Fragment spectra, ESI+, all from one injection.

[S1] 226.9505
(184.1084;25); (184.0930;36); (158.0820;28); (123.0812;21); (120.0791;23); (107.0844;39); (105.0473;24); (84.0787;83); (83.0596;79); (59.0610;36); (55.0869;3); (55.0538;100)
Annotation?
Unassigned. Eluted at 25.5 min.

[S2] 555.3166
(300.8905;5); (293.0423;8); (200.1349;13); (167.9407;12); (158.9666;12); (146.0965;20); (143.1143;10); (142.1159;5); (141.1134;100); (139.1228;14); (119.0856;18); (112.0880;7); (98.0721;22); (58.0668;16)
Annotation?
By mass alone: 146.0965 C10H12N+, 139.1228 C8H15N2+, 119.0856 C9H11+. Eluted at 25.5 min.

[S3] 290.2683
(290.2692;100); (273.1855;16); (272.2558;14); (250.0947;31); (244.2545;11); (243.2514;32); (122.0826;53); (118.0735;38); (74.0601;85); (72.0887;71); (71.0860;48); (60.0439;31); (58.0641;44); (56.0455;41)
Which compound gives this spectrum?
Best ion formula, uncertain: C16H36NO3+. Eluted at 25.5 min.

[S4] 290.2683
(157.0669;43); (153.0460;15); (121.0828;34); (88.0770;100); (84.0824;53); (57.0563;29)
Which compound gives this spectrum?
Best ion formula, uncertain: C16H36NO3+. This scan alone may not settle the call. Much of the strong signal is not assigned to this ion. Eluted at 25.5 min.

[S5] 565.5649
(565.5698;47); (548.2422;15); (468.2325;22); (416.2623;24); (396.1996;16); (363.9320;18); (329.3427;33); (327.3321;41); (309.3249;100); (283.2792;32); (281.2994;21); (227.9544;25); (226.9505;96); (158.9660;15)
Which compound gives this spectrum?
Ion C36H73N2O2+, likely [M+H]+ of C36H72N2O2; structure open. Much of the strong signal is not assigned to this ion. Eluted at 25.5 min.

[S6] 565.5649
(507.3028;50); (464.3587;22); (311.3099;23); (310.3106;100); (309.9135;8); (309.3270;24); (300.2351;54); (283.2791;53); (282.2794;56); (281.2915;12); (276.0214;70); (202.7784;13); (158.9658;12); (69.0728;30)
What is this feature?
Ion formula C36H73N2O2+; adduct and structure open. This scan alone may not settle the call. Eluted at 25.5 min.

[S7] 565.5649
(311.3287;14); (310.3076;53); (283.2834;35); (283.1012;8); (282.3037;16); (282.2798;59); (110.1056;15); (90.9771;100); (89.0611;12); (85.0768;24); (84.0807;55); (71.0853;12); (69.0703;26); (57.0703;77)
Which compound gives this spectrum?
Best ion formula, uncertain: C36H73N2O2+. This scan alone may not settle the call. Confidence 0.73. Eluted at 25.5 min.
Annotated peaks: 57.0703 C4H9+; 69.0703 C5H9+; 71.0853 C5H11+; 84.0807 C5H10N+; 85.0768 C4H9N2+; 282.2798 C18H36NO+; 311.3287 C21H43O+
Candidates for C36H72N2O2 [M+H]+, with the chance of each: N-[2-(hexadecanoylamino)ethyl]octadecanamide, CCCCCCCCCCCCCCCCCC(=O)NCCNC(=O)CCCCCCCCCCCCCCC: 0.29; N-[4-(hexadecanoylamino)butyl]hexadecanamide, CCCCCCCCCCCCCCCC(=O)NCCCCNC(=O)CCCCCCCCCCCCCCC: 0.06; not listed: 0.65

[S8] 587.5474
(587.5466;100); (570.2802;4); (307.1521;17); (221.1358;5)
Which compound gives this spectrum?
Best ion formula, uncertain: C36H72N2NaO2+. Another ion of the same compound would help confirm this. Eluted at 25.5 min.

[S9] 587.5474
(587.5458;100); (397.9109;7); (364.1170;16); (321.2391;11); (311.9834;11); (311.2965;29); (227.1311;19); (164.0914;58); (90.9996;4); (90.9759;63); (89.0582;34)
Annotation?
Best ion formula, uncertain: C36H72N2NaO2+. Another ion of the same compound would help confirm this. Eluted at 25.5 min.

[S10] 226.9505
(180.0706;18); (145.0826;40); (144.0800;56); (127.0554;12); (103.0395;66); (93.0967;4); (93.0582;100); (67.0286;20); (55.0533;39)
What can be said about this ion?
Unknown. Eluted at 25.5 min.

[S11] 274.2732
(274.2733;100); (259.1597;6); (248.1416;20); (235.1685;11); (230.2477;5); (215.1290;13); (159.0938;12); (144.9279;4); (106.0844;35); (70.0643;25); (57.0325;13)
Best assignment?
Best ion formula, uncertain: C16H36NO2+. Eluted at 25.5 min.

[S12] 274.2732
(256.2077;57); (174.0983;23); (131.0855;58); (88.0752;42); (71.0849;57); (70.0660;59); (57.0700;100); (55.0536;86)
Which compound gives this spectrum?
[M+H]+ of C16H35NO2; a weak lead is Lauryldiethanolamine, CCCCCCCCCCCCN(CCO)CCO or something close to it. Likely class: Fatty Acyls. Confidence 0.56. Eluted at 25.5 min.
Annotated peaks: 55.0536 C4H7+; 57.0700 C4H9+; 70.0660 C4H8N+; 71.0849 C5H11+; 88.0752 C4H10NO+
Candidates, with the chance of each: Lauryldiethanolamine, CCCCCCCCCCCCN(CCO)CCO as [M+H]+: 0.56; Palmitic acid, CCCCCCCCCCCCCCCC(=O)O as [M+NH4]+: 0.08; not listed: 0.36

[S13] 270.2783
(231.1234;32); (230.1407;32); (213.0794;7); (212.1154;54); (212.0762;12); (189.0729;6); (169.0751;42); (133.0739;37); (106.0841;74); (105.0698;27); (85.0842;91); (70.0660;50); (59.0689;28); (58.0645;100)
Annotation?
Ion formula C17H36NO+; adduct and structure open. This scan alone may not settle the call. Much of the strong signal is not assigned to this ion. Eluted at 25.5 min.

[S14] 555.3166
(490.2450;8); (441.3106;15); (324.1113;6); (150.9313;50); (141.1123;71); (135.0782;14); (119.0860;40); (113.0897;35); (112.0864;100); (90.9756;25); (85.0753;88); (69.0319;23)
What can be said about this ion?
By mass alone: 119.0860 C9H11+, 112.0864 C5H10N3+, 85.0753 C4H9N2+. Eluted at 25.5 min.

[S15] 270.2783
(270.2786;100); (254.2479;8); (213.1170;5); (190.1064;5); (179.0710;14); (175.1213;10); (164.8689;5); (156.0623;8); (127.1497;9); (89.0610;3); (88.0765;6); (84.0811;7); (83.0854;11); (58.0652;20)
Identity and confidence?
Best ion formula, uncertain: C17H36NO+. Eluted at 25.5 min.

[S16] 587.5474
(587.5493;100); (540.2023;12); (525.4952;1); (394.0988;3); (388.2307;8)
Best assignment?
Best ion formula, uncertain: C36H72N2NaO2+. Another ion of the same compound would help confirm this. Eluted at 25.5 min.

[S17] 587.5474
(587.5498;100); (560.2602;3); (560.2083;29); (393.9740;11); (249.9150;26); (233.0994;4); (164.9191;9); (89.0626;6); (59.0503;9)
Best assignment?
Best ion formula, uncertain: C36H72N2NaO2+. Another ion of the same compound would help confirm this. Eluted at 25.6 min.

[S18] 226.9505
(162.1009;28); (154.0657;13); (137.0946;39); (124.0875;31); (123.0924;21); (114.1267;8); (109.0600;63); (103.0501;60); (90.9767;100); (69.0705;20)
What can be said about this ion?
Unknown. Eluted at 25.6 min.

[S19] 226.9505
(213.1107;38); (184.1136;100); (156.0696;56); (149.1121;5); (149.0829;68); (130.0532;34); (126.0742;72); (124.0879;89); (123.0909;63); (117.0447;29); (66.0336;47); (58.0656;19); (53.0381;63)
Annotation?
Unassigned. Eluted at 25.6 min.

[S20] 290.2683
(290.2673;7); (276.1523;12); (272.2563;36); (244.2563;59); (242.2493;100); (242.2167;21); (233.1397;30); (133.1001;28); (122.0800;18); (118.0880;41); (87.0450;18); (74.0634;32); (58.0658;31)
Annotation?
Best ion formula, uncertain: C16H36NO3+. Eluted at 25.6 min.

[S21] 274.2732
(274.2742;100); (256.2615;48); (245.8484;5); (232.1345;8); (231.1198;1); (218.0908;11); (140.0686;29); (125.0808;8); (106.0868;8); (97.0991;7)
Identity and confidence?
Best ion formula, uncertain: C16H36NO2+. Eluted at 25.6 min.

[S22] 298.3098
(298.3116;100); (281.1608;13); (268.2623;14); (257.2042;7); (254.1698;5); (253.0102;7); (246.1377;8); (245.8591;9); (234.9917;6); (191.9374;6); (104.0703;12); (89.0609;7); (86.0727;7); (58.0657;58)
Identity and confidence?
Ion C19H40NO+, likely [M+H]+ of C19H39NO; structure open. Confidence 0.80. Eluted at 25.6 min.
Annotated peaks: 58.0657 C3H8N+; 268.2623 C17H34NO+; 298.3116 C19H40NO+ (precursor)

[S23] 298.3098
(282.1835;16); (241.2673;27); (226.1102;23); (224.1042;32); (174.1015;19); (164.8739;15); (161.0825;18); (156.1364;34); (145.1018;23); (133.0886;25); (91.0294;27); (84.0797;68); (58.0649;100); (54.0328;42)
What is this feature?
Ion C19H40NO+, likely [M+H]+ of C19H39NO; structure open. Eluted at 25.6 min.

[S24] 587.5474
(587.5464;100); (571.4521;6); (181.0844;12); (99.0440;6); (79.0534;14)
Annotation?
Best ion formula, uncertain: C36H72N2NaO2+. Another ion of the same compound would help confirm this. Confidence 0.77. Eluted at 25.6 min.
Annotated peaks: 79.0534 C6H7+; 99.0440 C5H7O2+; 587.5464 C36H72N2NaO2+ (precursor)

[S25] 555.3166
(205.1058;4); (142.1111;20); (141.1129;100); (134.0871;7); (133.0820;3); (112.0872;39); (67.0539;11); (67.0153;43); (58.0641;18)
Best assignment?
By mass alone: 141.1129 C6H13N4+, 67.0539 C5H7+, 58.0641 C3H8N+. Eluted at 25.6 min.

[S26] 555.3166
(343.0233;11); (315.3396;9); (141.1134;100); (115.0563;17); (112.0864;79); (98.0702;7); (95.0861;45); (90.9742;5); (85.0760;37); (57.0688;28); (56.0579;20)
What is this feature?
By mass alone: 112.0864 C5H10N3+, 95.0861 C7H11+, 85.0760 C4H9N2+, 57.0688 C4H9+. Eluted at 25.6 min.

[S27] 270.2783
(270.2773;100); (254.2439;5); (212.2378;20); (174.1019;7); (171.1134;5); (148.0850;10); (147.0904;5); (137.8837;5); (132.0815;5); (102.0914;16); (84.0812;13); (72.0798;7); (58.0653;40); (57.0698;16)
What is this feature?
Ion C17H36NO+, likely [M]+ of C17H36NO; structure open. Confidence 0.84. Eluted at 25.6 min.
Annotated peaks: 57.0698 C4H9+; 58.0653 C3H8N+; 72.0798 C4H10N+; 84.0812 C5H10N+; 102.0914 C5H12NO+; 212.2378 C14H30N+; 270.2773 C17H36NO+ (precursor)
Candidates for C17H36NO [M]+, with the chance of each: dodecyl-[(E)-3-hydroxyprop-1-enyl]-dimethylazanium, CCCCCCCCCCCC[N+](C)(C)C=CCO: 0.27; dodecyl-dimethyl-(oxiran-2-ylmethyl)azanium, CCCCCCCCCCCC[N+](C)(C)CC1CO1: 0.10; dodecyl-dimethyl-(2-oxopropyl)azanium, CCCCCCCCCCCC[N+](C)(C)CC(C)=O: 0.04; not listed: 0.59

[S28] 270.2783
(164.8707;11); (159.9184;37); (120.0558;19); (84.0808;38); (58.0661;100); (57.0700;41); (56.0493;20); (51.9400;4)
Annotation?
Ion formula C17H36NO+; adduct and structure open. This scan alone may not settle the call. Eluted at 25.6 min.

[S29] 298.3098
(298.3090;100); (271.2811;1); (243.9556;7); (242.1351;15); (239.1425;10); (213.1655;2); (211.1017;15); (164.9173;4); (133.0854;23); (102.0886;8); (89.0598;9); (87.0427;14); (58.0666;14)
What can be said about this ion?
Best ion formula, uncertain: C19H40NO+. Eluted at 25.6 min.

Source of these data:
Species: Tolypocladium inflatum
Mass spectrometer: 6545 Q-TOF LC/MS
Preparation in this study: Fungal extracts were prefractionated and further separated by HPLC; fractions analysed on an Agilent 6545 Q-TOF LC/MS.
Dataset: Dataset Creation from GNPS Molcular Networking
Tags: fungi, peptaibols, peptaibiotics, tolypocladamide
